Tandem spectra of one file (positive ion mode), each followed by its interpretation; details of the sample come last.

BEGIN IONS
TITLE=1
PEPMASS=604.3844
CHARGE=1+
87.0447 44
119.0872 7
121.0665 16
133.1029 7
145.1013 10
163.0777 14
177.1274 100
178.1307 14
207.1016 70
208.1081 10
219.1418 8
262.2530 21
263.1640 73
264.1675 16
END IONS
Low-mass fragments fit 145.1013 C11H13+, 87.0447 C4H7O2+. RT = 5.8 min

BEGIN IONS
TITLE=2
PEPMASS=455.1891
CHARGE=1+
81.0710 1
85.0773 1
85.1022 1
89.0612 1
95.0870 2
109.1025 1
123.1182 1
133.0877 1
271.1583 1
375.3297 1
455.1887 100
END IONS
[M+Na]+ of C20H32O10; best candidate, uncertain: 1,4,7,14,17,20-hexaoxacyclohexacosane-8,13,21,26-tetrone, O=C1CCCCC(=O)OCCOCCOC(=O)CCCCC(=O)OCCOCCO1. Class: Carboxylic acids and derivatives. This ion alone may not settle the call. RT = 5.7 min.
Peak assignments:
  455.1887 C20H32NaO10+ precursor
  123.1182 C9H15+
  109.1025 C8H13+
  95.0870 C7H11+
  85.1022 C6H13+
  81.0710 C6H9+

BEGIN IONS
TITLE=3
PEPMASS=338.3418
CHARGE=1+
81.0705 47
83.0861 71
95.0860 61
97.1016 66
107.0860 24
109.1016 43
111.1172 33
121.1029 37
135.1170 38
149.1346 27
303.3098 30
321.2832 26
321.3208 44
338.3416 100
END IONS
Ion C22H44NO+, likely [M+H]+ of C22H43NO; structure open. RT = 5.7 min.
Peak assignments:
  338.3416 C22H44NO+ precursor
  135.1170 C10H15+
  111.1172 C8H15+
  109.1016 C8H13+
  107.0860 C8H11+
  97.1016 C7H13+
  95.0860 C7H11+
  83.0861 C6H11+
  81.0705 C6H9+

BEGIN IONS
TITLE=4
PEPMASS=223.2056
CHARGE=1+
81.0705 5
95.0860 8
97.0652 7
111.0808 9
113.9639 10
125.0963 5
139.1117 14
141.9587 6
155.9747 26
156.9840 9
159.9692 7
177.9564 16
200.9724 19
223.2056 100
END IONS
Ion C15H27O+, likely [M+H]+ of C15H26O; structure open. RT = 5.6 min

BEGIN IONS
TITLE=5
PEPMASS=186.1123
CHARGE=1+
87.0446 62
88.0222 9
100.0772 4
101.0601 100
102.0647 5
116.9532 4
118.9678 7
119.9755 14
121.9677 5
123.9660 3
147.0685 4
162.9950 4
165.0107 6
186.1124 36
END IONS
The ion is C9H16NO3+. This scan alone may not settle the call. RT = 5.8 min.
Peak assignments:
  186.1124 C9H16NO3+ precursor
  101.0601 C5H9O2+ loss of C4H7NO
  87.0446 C4H7O2+ loss of C5H9NO

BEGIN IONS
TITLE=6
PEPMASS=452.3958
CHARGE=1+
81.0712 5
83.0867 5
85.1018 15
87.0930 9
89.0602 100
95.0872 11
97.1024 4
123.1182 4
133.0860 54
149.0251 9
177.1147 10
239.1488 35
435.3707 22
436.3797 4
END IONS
Tentatively CCCCCCCCCCCCCCOCCOCCOCCOCCOCCO or a related isomer (C24H50O6, [M+NH4]+). RT = 5.8 min.
Peak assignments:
  435.3707 C24H51O6+ loss of NH3
  97.1024 C7H13+
  85.1018 C6H13+
  83.0867 C6H11+
  81.0712 C6H9+
Candidates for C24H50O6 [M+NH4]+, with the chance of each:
  53% CCCCCCCCCCCCCCOCCOCCOCCOCCOCCO
  47% something else

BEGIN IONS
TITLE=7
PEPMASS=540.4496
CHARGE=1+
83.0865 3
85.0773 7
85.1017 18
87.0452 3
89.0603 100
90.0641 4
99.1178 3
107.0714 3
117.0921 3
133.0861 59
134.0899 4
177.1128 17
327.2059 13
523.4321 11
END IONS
Tentatively CCCCCCCCCCCCCCOCCOCCOCCOCCOCCOCCOCCO or a related isomer (C28H58O8, [M+NH4]+). Class: Organooxygen compounds. RT = 5.8 min.
Peak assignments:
  85.1017 C6H13+
Candidates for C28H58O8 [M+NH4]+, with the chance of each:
  51% CCCCCCCCCCCCCCOCCOCCOCCOCCOCCOCCOCCO
  49% something else

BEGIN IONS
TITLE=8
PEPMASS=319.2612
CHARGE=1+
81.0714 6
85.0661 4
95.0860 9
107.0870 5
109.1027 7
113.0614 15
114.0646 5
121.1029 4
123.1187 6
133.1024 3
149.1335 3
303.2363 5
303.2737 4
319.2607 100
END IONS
Ion C19H36NaO2+, likely [M+Na]+ of C19H36O2; structure open. RT = 5.7 min

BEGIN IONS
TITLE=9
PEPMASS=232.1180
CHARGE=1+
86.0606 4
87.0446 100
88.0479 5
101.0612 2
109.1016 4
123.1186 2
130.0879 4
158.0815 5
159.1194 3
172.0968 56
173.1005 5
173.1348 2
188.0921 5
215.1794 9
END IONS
[M+H]+ of C10H17NO5; best candidate, uncertain: 2-[acetyl(2-acetyloxyethyl)amino]ethyl acetate, CC(=O)OCCN(CCOC(C)=O)C(C)=O. RT = 5.7 min.
Peak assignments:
  188.0921 C8H14NO4+ loss of C2H4O
  172.0968 C8H14NO3+ loss of C2H4O2
  158.0815 C7H12NO3+ loss of C3H6O2
  87.0446 C4H7O2+
  86.0606 C4H8NO+
Candidates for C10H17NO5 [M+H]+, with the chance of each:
  51% 2-[acetyl(2-acetyloxyethyl)amino]ethyl acetate, CC(=O)OCCN(CCOC(C)=O)C(C)=O
  49% something else

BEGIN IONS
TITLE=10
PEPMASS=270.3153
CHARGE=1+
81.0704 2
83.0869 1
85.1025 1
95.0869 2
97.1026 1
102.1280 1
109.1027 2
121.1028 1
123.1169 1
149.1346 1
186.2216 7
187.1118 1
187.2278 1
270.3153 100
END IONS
The ion is C18H40N+. This scan alone may not settle the call. RT = 5.6 min

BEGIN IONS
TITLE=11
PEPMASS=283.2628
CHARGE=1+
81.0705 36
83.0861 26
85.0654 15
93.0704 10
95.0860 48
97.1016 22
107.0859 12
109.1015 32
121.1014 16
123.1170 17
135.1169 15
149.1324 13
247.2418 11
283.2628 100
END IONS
Ion C18H35O2+, likely [M+H]+ of C18H34O2; structure open. RT = 5.6 min.
Peak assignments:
  283.2628 C18H35O2+ precursor
  149.1324 C11H17+
  135.1169 C10H15+
  123.1170 C9H15+
  121.1014 C9H13+
  109.1015 C8H13+
  107.0859 C8H11+
  97.1016 C7H13+
  95.0860 C7H11+
  93.0704 C7H9+
  85.0654 C5H9O+
  83.0861 C6H11+
  81.0705 C6H9+

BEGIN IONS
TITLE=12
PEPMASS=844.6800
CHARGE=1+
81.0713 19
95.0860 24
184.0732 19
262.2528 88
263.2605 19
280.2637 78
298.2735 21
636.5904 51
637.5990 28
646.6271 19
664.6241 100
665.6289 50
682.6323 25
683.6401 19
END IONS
Tentatively the lipid HexCer 42:2;O4 (C48H91NO10, [M+H]+). The selected precursor is its M+2 isotope peak. RT = 5.8 min

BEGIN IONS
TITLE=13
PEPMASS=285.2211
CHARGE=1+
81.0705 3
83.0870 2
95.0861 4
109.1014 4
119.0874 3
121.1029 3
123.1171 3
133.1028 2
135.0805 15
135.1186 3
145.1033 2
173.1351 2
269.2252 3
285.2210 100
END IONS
The ion is C20H29O+. This scan alone may not settle the call. RT = 5.8 min

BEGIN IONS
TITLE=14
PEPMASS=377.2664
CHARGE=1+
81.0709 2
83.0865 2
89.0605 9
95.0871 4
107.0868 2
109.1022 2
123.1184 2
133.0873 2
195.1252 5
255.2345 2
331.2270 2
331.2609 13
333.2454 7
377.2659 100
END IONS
Probably MG 18:2, C21H38O4, as [M+Na]+. This ion alone may not settle the call. RT = 5.7 min.
Peak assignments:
  377.2659 C21H38NaO4+ precursor
  331.2609 C20H36NaO2+ loss of CH2O2
  331.2270 C19H32NaO3+ loss of C2H6O
  109.1022 C8H13+
  107.0868 C8H11+
  83.0865 C6H11+
  81.0709 C6H9+

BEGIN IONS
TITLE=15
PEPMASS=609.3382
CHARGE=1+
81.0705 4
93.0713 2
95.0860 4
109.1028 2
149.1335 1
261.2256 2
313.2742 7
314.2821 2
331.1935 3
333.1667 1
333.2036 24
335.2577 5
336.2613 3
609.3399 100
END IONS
Likely Cc1cc(CCC(=O)OCCOCCOCCOC(=O)CCc2cc(C)c(O)c(C(C)(C)C)c2)cc(C(C)(C)C)c1O (C34H50O8, [M+Na]+). Class: Benzene and substituted derivatives. This ion alone may not settle the call. RT = 5.7 min.
Peak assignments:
  609.3399 C34H50NaO8+ precursor
  335.2577 C19H36NaO3+
  333.2036 C18H30NaO4+
  333.1667 C26H21+
  331.1935 C20H27O4+
  313.2742 C19H37O3+
  149.1335 C11H17+
  95.0860 C7H11+
  81.0705 C6H9+

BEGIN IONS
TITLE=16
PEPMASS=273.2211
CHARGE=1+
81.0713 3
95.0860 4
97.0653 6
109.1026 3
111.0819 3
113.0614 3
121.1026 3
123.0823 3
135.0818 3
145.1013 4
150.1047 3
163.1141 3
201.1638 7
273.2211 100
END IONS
The ion is C19H29O+. This scan alone may not settle the call. RT = 5.8 min.
Peak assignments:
  273.2211 C19H29O+ precursor
  201.1638 C15H21+ loss of C4H8O
  150.1047 C10H14O+•
  145.1013 C11H13+
  135.0818 C9H11O+
  121.1026 C9H13+
  111.0819 C7H11O+
  109.1026 C8H13+
  97.0653 C6H9O+
  95.0860 C7H11+

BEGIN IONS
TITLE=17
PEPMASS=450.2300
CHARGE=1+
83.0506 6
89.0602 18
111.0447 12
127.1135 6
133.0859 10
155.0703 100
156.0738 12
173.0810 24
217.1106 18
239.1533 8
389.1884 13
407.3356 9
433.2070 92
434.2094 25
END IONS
Likely 1,4,7,14,17,20-hexaoxacyclohexacosane-8,13,21,26-tetrone, O=C1CCCCC(=O)OCCOCCOC(=O)CCCCC(=O)OCCOCCO1 (C20H32O10, [M+NH4]+). RT = 5.7 min.
Peak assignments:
  433.2070 C20H33O10+ loss of NH3
  217.1106 C13H15NO2+•
  173.0810 C8H13O4+
  155.0703 C8H11O3+
  133.0859 C6H13O3+
  111.0447 C6H7O2+
  89.0602 C4H9O2+
Candidates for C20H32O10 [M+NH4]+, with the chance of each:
  72% 1,4,7,14,17,20-hexaoxacyclohexacosane-8,13,21,26-tetrone, O=C1CCCCC(=O)OCCOCCOC(=O)CCCCC(=O)OCCOCCO1
  28% something else

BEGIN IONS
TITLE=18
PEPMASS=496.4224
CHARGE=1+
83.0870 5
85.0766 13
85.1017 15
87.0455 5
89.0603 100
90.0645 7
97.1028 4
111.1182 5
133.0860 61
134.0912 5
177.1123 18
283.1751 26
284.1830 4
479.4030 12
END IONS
Ion C26H58NO7+, likely [M+NH4]+ of C26H54O7; structure open. This scan alone may not settle the call. RT = 5.8 min.
Peak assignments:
  283.1751 C12H27O7+
  111.1182 C8H15+
  87.0455 C4H7O2+
  85.1017 C6H13+
Candidates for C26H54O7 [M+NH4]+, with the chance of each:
  28% 3,6,9,12,15,18-Hexaoxadotriacontan-1-ol, CCCCCCCCCCCCCCOCCOCCOCCOCCOCCOCCO
  5% CCCCCCCCCCCCC(C)OCCOCCOCCOCCOCCOCCO (in silico)
  67% something else

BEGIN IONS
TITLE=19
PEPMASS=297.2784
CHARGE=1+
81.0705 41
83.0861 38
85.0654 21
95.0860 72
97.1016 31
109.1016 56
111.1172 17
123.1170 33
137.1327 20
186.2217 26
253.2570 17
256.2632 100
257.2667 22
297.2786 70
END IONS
Ion C19H37O2+, likely [M+H]+ of C19H36O2; structure open. RT = 5.7 min.
Peak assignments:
  297.2786 C19H37O2+ precursor
  137.1327 C10H17+
  123.1170 C9H15+
  111.1172 C8H15+
  109.1016 C8H13+
  97.1016 C7H13+
  95.0860 C7H11+
  85.0654 C5H9O+
  83.0861 C6H11+
  81.0705 C6H9+

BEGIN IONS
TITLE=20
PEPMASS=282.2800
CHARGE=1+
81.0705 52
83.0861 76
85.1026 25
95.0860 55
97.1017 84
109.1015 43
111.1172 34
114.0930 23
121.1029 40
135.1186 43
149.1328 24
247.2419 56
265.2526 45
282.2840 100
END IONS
Low-mass fragments fit 111.1172 C8H15+, 109.1015 C8H13+, 97.1017 C7H13+, 95.0860 C7H11+, 83.0861 C6H11+, 81.0705 C6H9+. RT = 5.7 min

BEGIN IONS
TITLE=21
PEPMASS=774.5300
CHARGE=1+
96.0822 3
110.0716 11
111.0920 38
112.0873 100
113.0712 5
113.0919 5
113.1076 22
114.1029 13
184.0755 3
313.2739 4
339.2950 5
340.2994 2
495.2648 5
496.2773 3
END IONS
Low-mass fragments fit 114.1029 C5H12N3+, 113.1076 C6H13N2+, 112.0873 C5H10N3+, 111.0920 C6H11N2+, 110.0716 C5H8N3+. RT = 6.0 min

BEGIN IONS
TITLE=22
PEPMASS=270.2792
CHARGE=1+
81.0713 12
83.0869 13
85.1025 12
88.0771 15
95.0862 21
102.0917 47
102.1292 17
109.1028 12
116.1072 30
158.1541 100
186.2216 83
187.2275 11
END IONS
Ranked ion formulas (unconfirmed): C17H36NO+, score 0.88. The first would be C17H35NO as [M+H]+. If C17H36NO+: peaks explained: 186.2216 C12H28N+, 158.1541 C9H20NO+, 116.1072 C6H14NO+, 102.1292 C6H16N+, 102.0917 C5H12NO+, 95.0862 C7H11+, 88.0771 C4H10NO+, 85.1025 C6H13+, 83.0869 C6H11+, 81.0713 C6H9+. RT = 5.8 min

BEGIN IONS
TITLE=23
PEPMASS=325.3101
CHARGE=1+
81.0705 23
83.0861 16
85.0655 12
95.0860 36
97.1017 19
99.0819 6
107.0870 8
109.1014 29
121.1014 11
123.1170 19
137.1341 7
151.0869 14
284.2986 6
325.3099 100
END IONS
Ion C21H41O2+, likely [M+H]+ of C21H40O2; structure open. RT = 5.9 min.
Peak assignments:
  325.3099 C21H41O2+ precursor
  123.1170 C9H15+
  121.1014 C9H13+
  109.1014 C8H13+
  107.0870 C8H11+
  99.0819 C6H11O+
  97.1017 C7H13+
  95.0860 C7H11+
  85.0655 C5H9O+
  83.0861 C6H11+
  81.0705 C6H9+

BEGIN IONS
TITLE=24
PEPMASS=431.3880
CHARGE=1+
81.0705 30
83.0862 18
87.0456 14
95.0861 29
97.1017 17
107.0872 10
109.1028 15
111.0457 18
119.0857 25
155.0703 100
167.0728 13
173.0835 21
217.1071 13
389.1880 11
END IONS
Low-mass fragments fit 119.0857 C9H11+, 97.1017 C7H13+, 95.0861 C7H11+, 83.0862 C6H11+, 81.0705 C6H9+. RT = 5.8 min

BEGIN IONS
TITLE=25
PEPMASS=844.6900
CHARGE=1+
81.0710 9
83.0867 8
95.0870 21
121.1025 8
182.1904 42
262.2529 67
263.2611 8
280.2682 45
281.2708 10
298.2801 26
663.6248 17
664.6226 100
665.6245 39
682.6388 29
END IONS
The ion is C48H94NO10+. RT = 5.9 min

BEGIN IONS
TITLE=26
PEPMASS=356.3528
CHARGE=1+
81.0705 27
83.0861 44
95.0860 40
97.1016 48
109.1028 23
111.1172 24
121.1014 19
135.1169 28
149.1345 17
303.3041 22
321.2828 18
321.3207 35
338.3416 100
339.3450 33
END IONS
Ion C22H46NO2+, likely [M+H]+ of C22H45NO2; structure open. RT = 5.7 min.
Peak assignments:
  135.1169 C10H15+
  121.1014 C9H13+
  111.1172 C8H15+
  97.1016 C7H13+
  95.0860 C7H11+
  83.0861 C6H11+
  81.0705 C6H9+

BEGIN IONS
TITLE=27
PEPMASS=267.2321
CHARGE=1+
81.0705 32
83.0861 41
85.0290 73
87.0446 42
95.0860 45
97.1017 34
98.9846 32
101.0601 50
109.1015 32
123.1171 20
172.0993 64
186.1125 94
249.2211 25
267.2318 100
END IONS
The ion is C17H31O2+. RT = 5.6 min.
Peak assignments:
  267.2318 C17H31O2+ precursor
  123.1171 C9H15+
  109.1015 C8H13+
  101.0601 C5H9O2+
  97.1017 C7H13+
  95.0860 C7H11+
  87.0446 C4H7O2+
  85.0290 C4H5O2+
  83.0861 C6H11+
  81.0705 C6H9+

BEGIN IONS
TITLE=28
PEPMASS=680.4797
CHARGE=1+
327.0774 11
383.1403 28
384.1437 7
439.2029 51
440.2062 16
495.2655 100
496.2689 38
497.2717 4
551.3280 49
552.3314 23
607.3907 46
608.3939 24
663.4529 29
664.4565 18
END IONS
Best ion formula, uncertain: C42H67NO4P+. This scan alone may not settle the call. RT = 5.9 min

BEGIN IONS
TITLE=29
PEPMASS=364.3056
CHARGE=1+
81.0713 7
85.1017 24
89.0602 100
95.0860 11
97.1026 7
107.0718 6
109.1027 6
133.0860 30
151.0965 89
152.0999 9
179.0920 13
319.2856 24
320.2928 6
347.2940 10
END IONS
Tentatively 2-[2-(2-dodecoxyethoxy)ethoxy]ethyl formate, CCCCCCCCCCCCOCCOCCOCCOC=O or a related isomer (C19H38O5, [M+NH4]+). RT = 5.7 min.
Peak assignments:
  319.2856 C18H39O4+ loss of CH3NO
  179.0920 C7H15O5+
  151.0965 C6H15O4+
  97.1026 C7H13+
  95.0860 C7H11+
  85.1017 C6H13+
Candidates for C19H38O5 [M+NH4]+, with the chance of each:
  61% 2-[2-(2-dodecoxyethoxy)ethoxy]ethyl formate, CCCCCCCCCCCCOCCOCCOCCOC=O
  39% something else

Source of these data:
Species: Zea mays
MS platform: Q-Exactive
Sample: health: healthy; method: Q-Exactive LC-MS/MS
Dataset: 3D-Maize I
Keywords: Maize, Metabolomics, LC-MS/MS
Repository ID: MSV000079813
